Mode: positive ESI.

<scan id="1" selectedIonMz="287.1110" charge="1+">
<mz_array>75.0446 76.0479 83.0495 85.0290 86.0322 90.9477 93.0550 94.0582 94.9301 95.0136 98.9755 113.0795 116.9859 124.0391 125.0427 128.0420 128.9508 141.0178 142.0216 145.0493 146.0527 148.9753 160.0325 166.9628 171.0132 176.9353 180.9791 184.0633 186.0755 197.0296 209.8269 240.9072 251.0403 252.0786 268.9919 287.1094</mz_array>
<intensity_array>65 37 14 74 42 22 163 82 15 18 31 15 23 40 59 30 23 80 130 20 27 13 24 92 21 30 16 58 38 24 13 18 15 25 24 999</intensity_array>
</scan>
Fragments with one fitting formula: 124.0391 C6H6NO2+, 93.0550 C3H9O3+, 85.0290 C4H5O2+, 83.0495 C5H7O+, 75.0446 C3H7O2+. tR 0.7 min.

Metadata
Source: Stachytarpheta cayennensis
Acquired on: Q Exactive
Sample: extract: methanol-water (4:1); latitude and longitude as deposited: 21.62 N, 158.02 W; material: plant; method: C18 reverse phase, positive mode, Q Exactive
Project: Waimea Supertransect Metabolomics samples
